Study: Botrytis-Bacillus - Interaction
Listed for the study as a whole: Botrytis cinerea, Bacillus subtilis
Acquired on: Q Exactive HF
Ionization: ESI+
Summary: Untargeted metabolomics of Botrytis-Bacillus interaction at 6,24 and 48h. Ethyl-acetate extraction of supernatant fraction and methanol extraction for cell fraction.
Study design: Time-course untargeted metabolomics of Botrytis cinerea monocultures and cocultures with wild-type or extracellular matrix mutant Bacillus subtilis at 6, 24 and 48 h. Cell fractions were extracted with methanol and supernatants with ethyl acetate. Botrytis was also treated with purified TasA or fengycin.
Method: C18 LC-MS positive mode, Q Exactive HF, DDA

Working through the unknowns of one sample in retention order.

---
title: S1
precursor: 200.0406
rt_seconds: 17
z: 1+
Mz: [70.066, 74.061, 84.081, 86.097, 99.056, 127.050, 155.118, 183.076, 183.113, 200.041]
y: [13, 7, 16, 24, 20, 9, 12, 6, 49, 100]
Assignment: No formula scored well. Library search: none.

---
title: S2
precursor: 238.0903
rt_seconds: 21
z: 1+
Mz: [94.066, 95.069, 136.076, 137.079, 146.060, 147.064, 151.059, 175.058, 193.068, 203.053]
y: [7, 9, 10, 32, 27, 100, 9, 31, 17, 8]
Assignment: Ion formula C11H13N2O4+; adduct and structure open. The selected precursor is its M+1 isotope peak.

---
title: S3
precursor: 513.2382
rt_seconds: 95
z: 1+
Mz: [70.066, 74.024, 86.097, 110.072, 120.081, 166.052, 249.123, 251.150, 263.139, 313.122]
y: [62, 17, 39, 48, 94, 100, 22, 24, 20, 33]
ann: ["C4H8N+", "C2H4NO2+", "C5H12N+", "C5H8N3+", "C8H10N+", null, "C13H17N2O3+", null, "C14H19N2O3+", "C14H21N2O4S+"]
Assignment: C23H37N4O7S+; most likely C23H36N4O7S as [M+H]+. No structure assigned. Class: Polypeptides. A better scan would help confirm this.
Structure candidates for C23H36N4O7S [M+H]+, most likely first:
  CC(C)CC(N)C(=O)NC(CO)C(=O)NC(Cc1ccccc1)C(=O)NC(CCS(C)=O)C(=O)O (in silico) 7%
  CCC(C)C(N)C(=O)NC(CO)C(=O)NC(Cc1ccccc1)C(=O)NC(CCS(C)=O)C(=O)O (in silico) 6%
  none of these 87%

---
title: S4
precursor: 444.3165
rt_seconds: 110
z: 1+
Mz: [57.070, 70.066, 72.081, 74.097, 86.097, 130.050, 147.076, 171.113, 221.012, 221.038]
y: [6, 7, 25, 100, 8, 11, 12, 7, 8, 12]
ann: ["C4H9+", "C4H8N+", "C4H10N+", "C4H12N+", "C5H12N+", "C5H8NO3+", "C5H11N2O3+", "C8H15N2O2+", null, null]
Assignment: Ion formula probably C21H42N5O5+. Another ion of the same compound would help confirm this.

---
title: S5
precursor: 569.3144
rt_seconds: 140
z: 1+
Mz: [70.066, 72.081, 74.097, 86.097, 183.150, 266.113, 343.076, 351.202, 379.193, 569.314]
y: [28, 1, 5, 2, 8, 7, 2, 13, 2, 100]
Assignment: By mass alone: 86.097 C5H12N+, 74.097 C4H12N+, 72.081 C4H10N+. No formula scored well. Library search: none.

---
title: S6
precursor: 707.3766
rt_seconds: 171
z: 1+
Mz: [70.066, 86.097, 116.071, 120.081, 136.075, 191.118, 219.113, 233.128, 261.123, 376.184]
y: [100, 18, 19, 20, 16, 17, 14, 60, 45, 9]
ann: ["C4H8N+", "C5H12N+", "C5H10NO2+", "C8H10N+", "C8H10NO+", "C11H15N2O+", "C12H15N2O2+", "C13H17N2O2+", "C12H15N5O2+•", "C14H26N5O7+"]
Assignment: Ion formula probably C37H51N6O8+.

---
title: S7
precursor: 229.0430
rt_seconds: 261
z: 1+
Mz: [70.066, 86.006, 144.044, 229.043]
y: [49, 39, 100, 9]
ann: [null, "C3H4NS+", "C9H6NO+ (*C(=O)c1c[nH]c2ccccc12)", "C12H9N2OS+ precursor"]
Assignment: [M+H]+ of C12H8N2OS, probably Indothiazinone, O=C(c1nccs1)c1c[nH]c2ccccc12. Class: Indoles and derivatives.
Structure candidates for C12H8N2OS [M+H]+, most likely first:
  Indothiazinone, O=C(c1nccs1)c1c[nH]c2ccccc12 79%
  none of these 21%

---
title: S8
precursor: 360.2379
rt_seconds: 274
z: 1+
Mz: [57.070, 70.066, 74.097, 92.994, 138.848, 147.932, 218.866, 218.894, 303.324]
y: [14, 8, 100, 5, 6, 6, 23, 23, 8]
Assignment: Formula candidates: C18H34NO6+, score 0.56. The first would be C18H33NO6 as [M+H]+. Assuming C18H34NO6+: fragment formulas: 74.097 C4H12N+, 70.066 C4H8N+, 57.070 C4H9+. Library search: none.

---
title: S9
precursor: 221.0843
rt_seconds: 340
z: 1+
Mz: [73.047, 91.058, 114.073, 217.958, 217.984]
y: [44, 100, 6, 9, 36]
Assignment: Likely metal adduct ion.

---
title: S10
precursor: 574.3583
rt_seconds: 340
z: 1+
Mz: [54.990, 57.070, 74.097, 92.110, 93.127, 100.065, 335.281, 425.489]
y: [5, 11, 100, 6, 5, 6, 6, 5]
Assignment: By mass alone: 74.097 C4H12N+, 57.070 C4H9+. Formula candidates: C29H52NO10+, score 0.44. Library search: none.
